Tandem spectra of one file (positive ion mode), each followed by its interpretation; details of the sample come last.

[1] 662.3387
strong (>30%): 257.226 [C19H29+] 141.018 [C6H5O4+]
medium (5-30%): 275.237 [C19H31O+] 147.118 [C11H15+] 258.229 135.117 [C10H15+] 159.029 [C6H7O5+]
weak (<5%): 91.912 165.150 398.882 351.892 183.180
Annotation: Tentatively CC12CCC(OC3OC(C(=O)O)C(O)C(O)C3O)CC1CCC1C2CCC2(C)C(OC3OC(C(=O)O)C(O)C(O)C3O)CCC12 or a related isomer (C31H48O14, [M+NH4]+). Class: Steroids and steroid derivatives. Estimated probability 0.51. RT = 3.8 min.
Chance of each structure for C31H48O14 [M+NH4]+: CC12CCC(OC3OC(C(=O)O)C(O)C(O)C3O)CC1CCC1C2CCC2(C)C(OC3OC(C(=O)O)C(O)C(O)C3O)CCC12 (0.51) | not listed (0.49)

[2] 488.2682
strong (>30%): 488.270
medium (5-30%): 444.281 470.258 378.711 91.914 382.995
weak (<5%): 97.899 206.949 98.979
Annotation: Mass differences fit H2O to 470.258. Ranked ion formulas (unconfirmed): C24H44NO5P2+ 0.08. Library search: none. RT = 5.0 min

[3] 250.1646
strong (>30%): 174.149 [C9H20NO2+ (C2H4O3 lost)] 116.071 [C5H10NO2+] 250.165 [C11H24NO5+ (precursor)] 156.138 [C9H18NO+ (C2H6O4 lost)] 222.044 98.096 [C6H12N+]
medium (5-30%): 240.054 117.055 [C5H9O3+] 56.965 117.074 160.060 116.107 [C6H14NO+] 132.065 [C5H10NO3+] 114.091 [C6H12NO+] 70.066 [C4H8N+]
weak (<5%): 59.050 [C3H7O+] 73.065 161.063 138.127 175.152 81.070 178.054 136.062 72.960 177.934 55.055 176.036 171.965
Annotation: C11H24NO5+; most likely C11H23NO5 as [M+H]+. No structure assigned. Estimated probability 0.75. RT = 0.5 min

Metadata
Source: Homo sapiens
MS platform: Q Exactive
This injection: method: C18 positive mode Q Exactive; material: blood plasma; extract: methanol-water (4:1); clinical group: sleep deprivation; time: Visit2; sampling clock time: 11:15
Title: ONR Primary - Human-Plasma
Keywords: GNPS, metabolomics, sleep, humans
MassIVE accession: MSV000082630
